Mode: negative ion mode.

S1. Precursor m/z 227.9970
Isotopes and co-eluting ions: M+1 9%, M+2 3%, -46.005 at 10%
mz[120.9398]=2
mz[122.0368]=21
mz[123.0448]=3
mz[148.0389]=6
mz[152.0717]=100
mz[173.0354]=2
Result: Ion formula C8H6NO5S-; adduct and structure open. This scan alone may not settle the call. Some main peaks are unassigned, so the spectrum may be mixed. Eluted at 85 s. CE 15.

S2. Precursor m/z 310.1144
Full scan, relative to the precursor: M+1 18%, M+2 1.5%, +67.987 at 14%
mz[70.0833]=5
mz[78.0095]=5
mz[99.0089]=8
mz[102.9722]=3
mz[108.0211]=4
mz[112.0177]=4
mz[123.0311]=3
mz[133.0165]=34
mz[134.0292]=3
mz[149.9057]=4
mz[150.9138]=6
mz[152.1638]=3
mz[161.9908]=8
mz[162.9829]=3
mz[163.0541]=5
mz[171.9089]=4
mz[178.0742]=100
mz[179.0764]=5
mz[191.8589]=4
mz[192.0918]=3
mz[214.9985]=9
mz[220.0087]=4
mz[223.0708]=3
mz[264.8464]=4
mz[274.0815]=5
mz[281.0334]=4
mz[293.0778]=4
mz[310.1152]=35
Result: Tentatively N2,N2-Dimethylguanosine, CN(C)c1nc2c(ncn2C2OC(CO)C(O)C2O)c(=O)[nH]1 (C12H17N5O5, [M-H]-). Class: Purine nucleosides. (p = 0.56). Eluted at 104 s. CE 15.
Peak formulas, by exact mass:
m/z 78.0095 C3N3-
m/z 99.0089 C4H3O3-
m/z 108.0211 C4H2N3O-
m/z 178.0742 C7H8N5O-
m/z 310.1152 precursor
Chance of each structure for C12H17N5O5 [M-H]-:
N2,N2-Dimethylguanosine, CN(C)c1nc2c(ncn2C2OC(CO)C(O)C2O)c(=O)[nH]1: 56%
COC1OC(n2cnc3c(=O)[nH]c(N(C)C)nc32)C(O)C1O: 9%
other: 35%

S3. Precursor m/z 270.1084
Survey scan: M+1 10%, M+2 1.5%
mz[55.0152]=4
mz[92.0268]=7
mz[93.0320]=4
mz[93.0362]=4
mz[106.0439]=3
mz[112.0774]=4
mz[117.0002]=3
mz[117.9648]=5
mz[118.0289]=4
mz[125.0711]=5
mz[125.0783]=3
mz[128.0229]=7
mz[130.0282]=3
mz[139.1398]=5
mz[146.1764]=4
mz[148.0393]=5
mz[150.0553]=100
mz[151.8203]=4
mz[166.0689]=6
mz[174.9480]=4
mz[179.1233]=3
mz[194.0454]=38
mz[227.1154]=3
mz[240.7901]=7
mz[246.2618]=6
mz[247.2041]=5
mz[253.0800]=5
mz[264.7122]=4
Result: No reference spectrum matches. Ranked ion formulas (unconfirmed): C11H16N3O5- (53% of fragment height). If right, neutral C11H17N3O5, [M-H]-. Assuming C11H16N3O5-: fragments: 194.0454 C9H8NO4-, 150.0553 C8H8NO2-, 148.0393 C8H6NO2-, 125.0711 C6H9N2O-, 118.0289 C7H4NO-. Eluted at 107 s. CE 15.

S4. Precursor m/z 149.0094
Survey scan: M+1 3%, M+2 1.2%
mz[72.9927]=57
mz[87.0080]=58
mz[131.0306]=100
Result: C4H5O6-; most likely C4H6O6 as [M-H]-. No structure assigned. (p = 0.77). Eluted at 45 s. CE 15.
Peak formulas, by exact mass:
m/z 72.9927 C2HO3- (loss of C2H4O3)
m/z 87.0080 C3H3O3- (loss of CH2O3)
Chance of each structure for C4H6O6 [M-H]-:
Tartaric acid, O=C(O)C(O)C(O)C(=O)O: 32%
2,3,4,4-tetrahydroxybut-3-enoic acid, O=C(O)C(O)C(O)=C(O)O: 5%
other: 63%

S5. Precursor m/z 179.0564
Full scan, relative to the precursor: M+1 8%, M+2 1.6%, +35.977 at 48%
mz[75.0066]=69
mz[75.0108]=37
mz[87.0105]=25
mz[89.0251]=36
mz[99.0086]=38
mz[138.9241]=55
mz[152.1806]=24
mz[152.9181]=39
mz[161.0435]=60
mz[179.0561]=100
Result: Ion formula C6H11O6-; adduct and structure open. Some main peaks are unassigned, so the spectrum may be mixed. Eluted at 45 s. CE 15.

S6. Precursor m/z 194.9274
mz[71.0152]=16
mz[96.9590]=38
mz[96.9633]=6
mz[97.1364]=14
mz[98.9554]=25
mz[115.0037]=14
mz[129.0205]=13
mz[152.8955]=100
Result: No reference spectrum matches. No formula scored well. Eluted at 57 s. CE 15.

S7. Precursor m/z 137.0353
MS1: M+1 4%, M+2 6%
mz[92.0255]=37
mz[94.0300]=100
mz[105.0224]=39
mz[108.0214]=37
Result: C6H5N2O2-; most likely C6H6N2O2 as [M-H]-. No structure assigned. Eluted at 100 s. CE 15.

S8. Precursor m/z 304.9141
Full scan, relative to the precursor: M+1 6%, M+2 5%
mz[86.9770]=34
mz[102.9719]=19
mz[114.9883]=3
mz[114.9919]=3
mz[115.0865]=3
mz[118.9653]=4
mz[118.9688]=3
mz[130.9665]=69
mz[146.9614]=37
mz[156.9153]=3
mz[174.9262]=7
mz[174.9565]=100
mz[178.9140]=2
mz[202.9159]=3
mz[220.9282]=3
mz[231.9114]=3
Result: Likely inorganic or metal-containing ion. (p = 0.80). Eluted at 36 s. CE 15.

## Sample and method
MS platform: Waters SYNAPT G2-S
